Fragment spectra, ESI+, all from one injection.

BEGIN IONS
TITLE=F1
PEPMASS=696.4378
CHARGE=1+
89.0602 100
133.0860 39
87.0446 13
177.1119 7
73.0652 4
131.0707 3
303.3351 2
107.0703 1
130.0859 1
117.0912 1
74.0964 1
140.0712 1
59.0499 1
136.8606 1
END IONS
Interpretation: Likely HO-PEG15-OH, OCCOCCOCCOCCOCCOCCOCCOCCOCCOCCOCCOCCOCCOCCOCCO (C30H62O16, [M+NH4]+). RT = 4.2 min.
Peaks:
- 177.1119 = C8H17O4+
- 133.0860 = C6H13O3+
- 89.0602 = C4H9O2+
- 87.0446 = C4H7O2+
Chance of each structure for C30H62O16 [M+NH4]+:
- HO-PEG15-OH, OCCOCCOCCOCCOCCOCCOCCOCCOCCOCCOCCOCCOCCOCCOCCO: 0.89
- something else: 0.11

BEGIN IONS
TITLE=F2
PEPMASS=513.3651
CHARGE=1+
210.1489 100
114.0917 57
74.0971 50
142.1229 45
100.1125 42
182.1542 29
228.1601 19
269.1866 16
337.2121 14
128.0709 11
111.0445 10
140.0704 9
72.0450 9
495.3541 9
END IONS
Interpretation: Ion formula probably C26H49N4O6+. RT = 4.5 min.
Peaks:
- 495.3541 = C26H47N4O5+ (loss of H2O)
- 337.2121 = C18H29N2O4+
- 269.1866 = C14H25N2O3+
- 228.1601 = C12H22NO3+
- 210.1489 = C12H20NO2+
- 182.1542 = C11H20NO+
- 142.1229 = C8H16NO+
- 140.0704 = C7H10NO2+
- 128.0709 = C6H10NO2+
- 114.0917 = C6H12NO+
- 111.0445 = C6H7O2+
- 100.1125 = C6H14N+
- 74.0971 = C4H12N+
- 72.0450 = C3H6NO+

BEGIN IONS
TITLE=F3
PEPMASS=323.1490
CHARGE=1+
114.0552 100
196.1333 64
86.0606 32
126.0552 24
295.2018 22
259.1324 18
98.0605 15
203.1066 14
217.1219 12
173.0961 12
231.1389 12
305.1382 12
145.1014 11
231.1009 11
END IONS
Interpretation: Ion formula probably C17H23O6+. Much of the strong signal is not assigned to this ion. RT = 4.5 min

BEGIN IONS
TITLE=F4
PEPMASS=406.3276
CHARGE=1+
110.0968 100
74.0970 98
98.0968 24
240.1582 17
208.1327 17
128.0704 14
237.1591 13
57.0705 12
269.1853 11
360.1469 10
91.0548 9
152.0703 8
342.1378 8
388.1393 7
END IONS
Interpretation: Small ions: 110.0968 C7H12N+, 98.0968 C6H12N+, 91.0548 C7H7+, 74.0970 C4H12N+, 57.0705 C4H9+. Formula candidates: C20H44N3O5+ 0.10. RT = 4.2 min

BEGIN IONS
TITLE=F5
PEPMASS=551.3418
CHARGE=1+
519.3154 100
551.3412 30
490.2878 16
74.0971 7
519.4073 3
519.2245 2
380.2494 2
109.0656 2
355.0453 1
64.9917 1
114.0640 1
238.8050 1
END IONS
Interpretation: Ion formula probably C26H48N4NaO7+. Another ion of the same compound would help confirm this. RT = 4.3 min.
Peaks:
- 551.3412 = precursor
- 519.3154 = C25H44N4NaO6+ (loss of CH4O)
- 74.0971 = C4H12N+

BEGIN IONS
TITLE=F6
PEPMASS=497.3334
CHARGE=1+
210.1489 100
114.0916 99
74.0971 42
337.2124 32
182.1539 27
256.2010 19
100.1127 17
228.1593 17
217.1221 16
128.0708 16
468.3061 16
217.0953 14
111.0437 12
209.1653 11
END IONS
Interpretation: Small ions: 128.0708 C6H10NO2+, 114.0916 C6H12NO+, 100.1127 C6H14N+, 74.0971 C4H12N+. Formula candidates: C25H45N4O6+ 0.11. RT = 4.3 min

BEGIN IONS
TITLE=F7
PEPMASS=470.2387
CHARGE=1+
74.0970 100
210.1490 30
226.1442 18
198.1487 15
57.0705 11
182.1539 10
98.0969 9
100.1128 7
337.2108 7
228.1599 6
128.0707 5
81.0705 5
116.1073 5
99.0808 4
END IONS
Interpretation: Formula candidates: C23H36NO9+ 0.73. Under C23H36NO9+: fragment formulas: 228.1599 C12H22NO3+, 226.1442 C12H20NO3+, 210.1490 C12H20NO2+, 198.1487 C11H20NO2+, 182.1539 C11H20NO+, 99.0808 C6H11O+, 81.0705 C6H9+, 57.0705 C4H9+. RT = 4.5 min

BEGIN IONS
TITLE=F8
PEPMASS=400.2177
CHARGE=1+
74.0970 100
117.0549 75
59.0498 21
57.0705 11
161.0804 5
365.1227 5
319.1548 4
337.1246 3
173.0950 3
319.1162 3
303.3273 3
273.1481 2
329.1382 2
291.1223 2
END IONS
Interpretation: Ion formula probably C16H34NO10+. Likely class: Carboxylic acids and derivatives. RT = 4.3 min.
Peaks:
- 161.0804 = C7H13O4+
- 117.0549 = C5H9O3+
- 59.0498 = C3H7O+
- 57.0705 = C4H9+

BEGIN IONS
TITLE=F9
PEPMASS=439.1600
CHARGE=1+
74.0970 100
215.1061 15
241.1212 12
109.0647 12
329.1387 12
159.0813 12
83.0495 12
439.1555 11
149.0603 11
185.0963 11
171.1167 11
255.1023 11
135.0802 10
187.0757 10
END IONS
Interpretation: Ion formula probably C21H27O10+. This scan alone may not settle the call. RT = 4.5 min

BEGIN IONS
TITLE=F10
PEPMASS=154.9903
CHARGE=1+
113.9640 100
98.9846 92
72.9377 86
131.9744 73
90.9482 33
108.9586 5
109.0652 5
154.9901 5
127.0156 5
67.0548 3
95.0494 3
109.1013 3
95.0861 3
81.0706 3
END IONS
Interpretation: Likely inorganic or metal-containing ion. RT = 4.5 min

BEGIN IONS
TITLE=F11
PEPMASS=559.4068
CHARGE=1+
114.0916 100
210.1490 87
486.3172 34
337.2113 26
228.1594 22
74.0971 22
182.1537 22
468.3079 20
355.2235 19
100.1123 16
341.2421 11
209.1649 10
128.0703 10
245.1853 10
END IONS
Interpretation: Ion C28H55N4O7+, likely [M+NH4]+ of C28H51N3O7; structure open. RT = 4.4 min.
Peaks:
- 486.3172 = C24H44N3O7+ (loss of C4H11N)
- 355.2235 = C18H31N2O5+
- 228.1594 = C12H22NO3+
- 210.1490 = C12H20NO2+
- 209.1649 = C12H21N2O+
- 182.1537 = C11H20NO+
- 128.0703 = C6H10NO2+
- 114.0916 = C6H12NO+
- 100.1123 = C6H14N+
- 74.0971 = C4H12N+

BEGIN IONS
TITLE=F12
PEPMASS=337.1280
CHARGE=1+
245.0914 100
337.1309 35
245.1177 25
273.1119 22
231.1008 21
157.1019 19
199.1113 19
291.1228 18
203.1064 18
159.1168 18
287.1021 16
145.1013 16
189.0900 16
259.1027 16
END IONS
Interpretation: Ion formula probably C17H21O7+. RT = 4.3 min.
Peaks:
- 337.1309 = precursor
- 291.1228 = C16H19O5+ (loss of CH2O2)
- 273.1119 = C16H17O4+ (loss of CH2O2 + H2O)
- 245.1177 = C15H17O3+ (loss of C2H4O4)
- 203.1064 = C13H15O2+
- 199.1113 = C14H15O+
- 159.1168 = C12H15+
- 157.1019 = C12H13+
- 145.1013 = C11H13+

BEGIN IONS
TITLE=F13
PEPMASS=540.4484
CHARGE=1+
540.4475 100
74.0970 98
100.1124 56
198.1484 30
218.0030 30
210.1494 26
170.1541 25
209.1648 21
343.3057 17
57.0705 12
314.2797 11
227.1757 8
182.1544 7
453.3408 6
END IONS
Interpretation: Ion C29H58N5O4+, likely [M+H]+ of C29H57N5O4; structure open. This scan alone may not settle the call. RT = 4.4 min.
Peaks:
- 540.4475 = precursor
- 227.1757 = C12H23N2O2+
- 210.1494 = C12H20NO2+
- 209.1648 = C12H21N2O+
- 182.1544 = C11H20NO+
- 170.1541 = C10H20NO+
- 100.1124 = C6H14N+
- 74.0970 = C4H12N+
- 57.0705 = C4H9+

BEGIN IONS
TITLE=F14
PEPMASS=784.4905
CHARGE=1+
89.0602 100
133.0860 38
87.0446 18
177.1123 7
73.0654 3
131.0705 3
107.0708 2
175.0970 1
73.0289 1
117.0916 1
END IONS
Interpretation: Likely HO-PEG17-OH, OCCOCCOCCOCCOCCOCCOCCOCCOCCOCCOCCOCCOCCOCCOCCOCCOCCO (C34H70O18, [M+NH4]+). RT = 4.4 min.
Peaks:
- 177.1123 = C8H17O4+
- 133.0860 = C6H13O3+
- 89.0602 = C4H9O2+
- 87.0446 = C4H7O2+
Chance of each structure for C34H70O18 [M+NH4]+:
- HO-PEG17-OH, OCCOCCOCCOCCOCCOCCOCCOCCOCCOCCOCCOCCOCCOCCOCCOCCOCCO: 0.87
- something else: 0.13

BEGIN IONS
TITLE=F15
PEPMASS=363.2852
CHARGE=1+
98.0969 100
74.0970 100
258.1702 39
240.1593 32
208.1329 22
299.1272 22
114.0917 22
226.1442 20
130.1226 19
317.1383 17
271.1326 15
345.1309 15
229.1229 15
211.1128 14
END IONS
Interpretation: Small ions: 130.1226 C7H16NO+, 114.0917 C6H12NO+, 98.0969 C6H12N+, 74.0970 C4H12N+. Formula candidates: C18H39N2O5+ 0.24. RT = 4.4 min

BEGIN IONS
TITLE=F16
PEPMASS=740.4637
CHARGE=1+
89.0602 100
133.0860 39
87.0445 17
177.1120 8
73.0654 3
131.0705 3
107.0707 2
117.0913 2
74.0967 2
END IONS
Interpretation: Likely HO-PEG16-OH, OCCOCCOCCOCCOCCOCCOCCOCCOCCOCCOCCOCCOCCOCCOCCOCCO (C32H66O17, [M+NH4]+). Likely class: Organooxygen compounds. RT = 4.3 min.
Peaks:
- 177.1120 = C8H17O4+
- 133.0860 = C6H13O3+
- 89.0602 = C4H9O2+
- 87.0445 = C4H7O2+
Chance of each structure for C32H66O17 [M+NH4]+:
- HO-PEG16-OH, OCCOCCOCCOCCOCCOCCOCCOCCOCCOCCOCCOCCOCCOCCOCCOCCO: 0.84
- something else: 0.16

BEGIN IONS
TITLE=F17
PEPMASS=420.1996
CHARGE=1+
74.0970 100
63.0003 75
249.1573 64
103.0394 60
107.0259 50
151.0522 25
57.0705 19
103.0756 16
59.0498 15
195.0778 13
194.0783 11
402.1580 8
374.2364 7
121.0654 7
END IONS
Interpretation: Small ions: 121.0654 C8H9O+, 103.0756 C5H11O2+, 103.0394 C4H7O3+, 74.0970 C4H12N+, 59.0498 C3H7O+, 57.0705 C4H9+. RT = 4.5 min

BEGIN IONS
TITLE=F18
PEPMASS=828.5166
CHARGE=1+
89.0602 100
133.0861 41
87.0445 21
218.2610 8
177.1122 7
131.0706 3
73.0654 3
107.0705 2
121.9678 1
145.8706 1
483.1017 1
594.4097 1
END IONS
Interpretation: [M+NH4]+ of C36H74O19; best candidate, uncertain: OCCOCCOCCOCCOCCOCCOCCOCCOCCOCCOCCOCCOCCOCCOCCOCCOCCOCCO. Likely class: Organooxygen compounds. RT = 4.6 min.
Peaks:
- 177.1122 = C8H17O4+
- 133.0861 = C6H13O3+
- 89.0602 = C4H9O2+
- 87.0445 = C4H7O2+
Chance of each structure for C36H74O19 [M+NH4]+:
- OCCOCCOCCOCCOCCOCCOCCOCCOCCOCCOCCOCCOCCOCCOCCOCCOCCOCCO: 0.70
- something else: 0.30

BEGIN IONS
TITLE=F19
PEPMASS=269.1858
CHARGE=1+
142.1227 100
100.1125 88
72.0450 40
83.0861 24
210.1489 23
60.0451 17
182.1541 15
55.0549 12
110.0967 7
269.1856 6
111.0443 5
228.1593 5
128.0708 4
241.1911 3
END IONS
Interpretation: Ion formula probably C14H25N2O3+. RT = 4.2 min.
Peaks:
- 269.1856 = precursor
- 228.1593 = C12H22NO3+ (loss of C2H3N)
- 210.1489 = C12H20NO2+ (loss of C2H5NO)
- 182.1541 = C11H20NO+ (loss of C3H5NO2)
- 142.1227 = C8H16NO+
- 128.0708 = C6H10NO2+
- 111.0443 = C6H7O2+
- 110.0967 = C7H12N+
- 100.1125 = C6H14N+
- 83.0861 = C6H11+
- 72.0450 = C3H6NO+
- 60.0451 = C2H6NO+
- 55.0549 = C4H7+

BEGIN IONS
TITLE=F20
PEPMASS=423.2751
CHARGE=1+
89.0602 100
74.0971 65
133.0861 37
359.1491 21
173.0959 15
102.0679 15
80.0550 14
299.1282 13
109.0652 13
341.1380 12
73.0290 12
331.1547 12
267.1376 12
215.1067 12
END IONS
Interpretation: Small ions: 133.0861 C6H13O3+, 109.0652 C7H9O+, 89.0602 C4H9O2+, 74.0971 C4H12N+, 73.0290 C3H5O2+. Often a marker: 133.0861 (polyethylene glycol unit), 89.0602 (polyethylene glycol unit); isomers are possible. RT = 4.6 min

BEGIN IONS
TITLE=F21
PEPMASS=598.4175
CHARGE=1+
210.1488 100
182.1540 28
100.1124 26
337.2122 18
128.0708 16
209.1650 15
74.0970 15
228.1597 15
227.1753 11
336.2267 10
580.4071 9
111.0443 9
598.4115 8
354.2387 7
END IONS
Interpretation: Ion C30H56N5O7+, likely [M+H]+ of C30H55N5O7; structure open. RT = 4.4 min.
Peaks:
- 580.4071 = C30H54N5O6+ (loss of H2O)
- 354.2387 = C18H32N3O4+
- 337.2122 = C18H29N2O4+
- 228.1597 = C12H22NO3+
- 227.1753 = C12H23N2O2+
- 210.1488 = C12H20NO2+
- 209.1650 = C12H21N2O+
- 182.1540 = C11H20NO+
- 128.0708 = C6H10NO2+
- 111.0443 = C6H7O2+
- 100.1124 = C6H14N+
- 74.0970 = C4H12N+

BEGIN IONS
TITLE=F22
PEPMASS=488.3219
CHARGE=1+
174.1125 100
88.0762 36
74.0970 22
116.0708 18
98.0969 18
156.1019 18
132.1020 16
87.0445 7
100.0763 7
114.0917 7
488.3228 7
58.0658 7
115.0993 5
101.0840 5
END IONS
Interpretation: Ion formula probably C25H46NO8+. RT = 4.3 min.
Peaks:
- 488.3228 = precursor
- 174.1125 = C8H16NO3+
- 156.1019 = C8H14NO2+
- 132.1020 = C6H14NO2+
- 116.0708 = C5H10NO2+
- 114.0917 = C6H12NO+
- 100.0763 = C5H10NO+
- 98.0969 = C6H12N+
- 88.0762 = C4H10NO+
- 87.0445 = C4H7O2+
- 74.0970 = C4H12N+
- 58.0658 = C3H8N+

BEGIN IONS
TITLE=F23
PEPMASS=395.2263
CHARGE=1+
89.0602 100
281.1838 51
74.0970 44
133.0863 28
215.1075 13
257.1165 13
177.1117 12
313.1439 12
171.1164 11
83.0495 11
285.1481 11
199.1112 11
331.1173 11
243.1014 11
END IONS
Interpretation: Small ions: 133.0863 C6H13O3+, 89.0602 C4H9O2+, 83.0495 C5H7O+, 74.0970 C4H12N+. Often a marker: 133.0863 (polyethylene glycol unit), 89.0602 (polyethylene glycol unit); isomers are possible. RT = 4.4 min

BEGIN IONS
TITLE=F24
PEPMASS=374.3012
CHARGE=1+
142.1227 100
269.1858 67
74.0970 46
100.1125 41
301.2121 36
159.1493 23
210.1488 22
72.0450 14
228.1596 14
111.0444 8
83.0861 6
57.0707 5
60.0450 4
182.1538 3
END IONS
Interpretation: Small ions: 159.1493 C8H19N2O+, 142.1227 C8H16NO+, 111.0444 C6H7O2+, 100.1125 C6H14N+, 83.0861 C6H11+, 74.0970 C4H12N+, 72.0450 C3H6NO+. RT = 4.2 min

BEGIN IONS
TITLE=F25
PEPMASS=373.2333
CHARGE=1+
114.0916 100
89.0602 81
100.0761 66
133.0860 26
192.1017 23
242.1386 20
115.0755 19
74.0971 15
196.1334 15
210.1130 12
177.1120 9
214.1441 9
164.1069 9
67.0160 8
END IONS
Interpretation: [M+H]+ of C18H32N2O6; a weak lead is O=C(O)CCCCCNC(=O)CCCCC(=O)NCCCCCC(=O)O or something close to it. RT = 4.3 min.
Peaks:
- 242.1386 = C12H20NO4+
- 214.1441 = C11H20NO3+
- 210.1130 = C11H16NO3+
- 196.1334 = C11H18NO2+
- 192.1017 = C11H14NO2+
- 177.1120 = C8H17O4+
- 164.1069 = C10H14NO+
- 133.0860 = C6H13O3+
- 115.0755 = C6H11O2+
- 114.0916 = C6H12NO+
- 100.0761 = C5H10NO+
- 89.0602 = C4H9O2+
- 74.0971 = C4H12N+
Chance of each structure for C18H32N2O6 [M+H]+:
- O=C(O)CCCCCNC(=O)CCCCC(=O)NCCCCCC(=O)O: 0.37
- something else: 0.63

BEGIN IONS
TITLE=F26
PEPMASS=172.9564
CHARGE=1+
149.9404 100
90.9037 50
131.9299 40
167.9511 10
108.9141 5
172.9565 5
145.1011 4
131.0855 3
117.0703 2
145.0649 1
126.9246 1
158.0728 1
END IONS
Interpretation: Likely inorganic or metal-containing ion. RT = 4.5 min

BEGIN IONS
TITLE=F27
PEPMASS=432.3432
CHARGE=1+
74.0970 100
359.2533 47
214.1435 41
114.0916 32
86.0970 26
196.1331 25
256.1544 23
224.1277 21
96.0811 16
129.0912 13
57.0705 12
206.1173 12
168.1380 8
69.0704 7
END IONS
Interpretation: Small ions: 129.0912 C7H13O2+, 114.0916 C6H12NO+, 96.0811 C6H10N+, 86.0970 C5H12N+, 74.0970 C4H12N+, 69.0704 C5H9+. Often a marker: 86.0970 (leucine or isoleucine immonium); isomers are possible. RT = 4.3 min

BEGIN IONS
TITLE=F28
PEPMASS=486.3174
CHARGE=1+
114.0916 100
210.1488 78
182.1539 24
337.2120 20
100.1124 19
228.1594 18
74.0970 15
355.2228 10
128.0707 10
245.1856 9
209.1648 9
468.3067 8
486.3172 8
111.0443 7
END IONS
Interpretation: [M+H]+ of C24H43N3O7; a weak lead is O=C(O)CCCCCNC(=O)CCCCCNC(=O)CCCCCNC(=O)CCCCC(=O)O or something close to it. RT = 4.4 min.
Peaks:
- 486.3172 = precursor
- 468.3067 = C24H42N3O6+ (loss of H2O)
- 355.2228 = C18H31N2O5+
- 337.2120 = C18H29N2O4+
- 228.1594 = C12H22NO3+
- 210.1488 = C12H20NO2+
- 209.1648 = C12H21N2O+
- 182.1539 = C11H20NO+
- 128.0707 = C6H10NO2+
- 114.0916 = C6H12NO+
- 111.0443 = C6H7O2+
- 100.1124 = C6H14N+
- 74.0970 = C4H12N+
Chance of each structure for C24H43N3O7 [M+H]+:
- O=C(O)CCCCCNC(=O)CCCCCNC(=O)CCCCCNC(=O)CCCCC(=O)O: 0.18
- something else: 0.82

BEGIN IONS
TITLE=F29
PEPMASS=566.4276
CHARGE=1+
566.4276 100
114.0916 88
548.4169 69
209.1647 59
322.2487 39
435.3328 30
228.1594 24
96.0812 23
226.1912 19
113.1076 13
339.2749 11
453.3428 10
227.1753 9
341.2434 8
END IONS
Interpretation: [M+H]+ of C30H55N5O5; best candidate, uncertain: O=C1CCCCCNC(=O)CCCCCNC(=O)CCCCCNC(=O)CCCCCNC(=O)CCCCCN1. RT = 4.3 min.
Peaks:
- 566.4276 = precursor
- 548.4169 = C30H54N5O4+ (loss of H2O)
- 435.3328 = C24H43N4O3+
- 228.1594 = C12H22NO3+
- 227.1753 = C12H23N2O2+
- 226.1912 = C12H24N3O+
- 209.1647 = C12H21N2O+
- 114.0916 = C6H12NO+
- 113.1076 = C6H13N2+
- 96.0812 = C6H10N+
Chance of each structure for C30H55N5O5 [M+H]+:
- O=C1CCCCCNC(=O)CCCCCNC(=O)CCCCCNC(=O)CCCCCNC(=O)CCCCCN1: 0.58
- something else: 0.42

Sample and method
Source given for the study: environmental samples
Instrument: Q Exactive
This injection: setting: shipboard incubation experiment; method: LC-MS/MS positive mode, Q Exactive; material: seawater dissolved organic matter (PPL extract)
Study: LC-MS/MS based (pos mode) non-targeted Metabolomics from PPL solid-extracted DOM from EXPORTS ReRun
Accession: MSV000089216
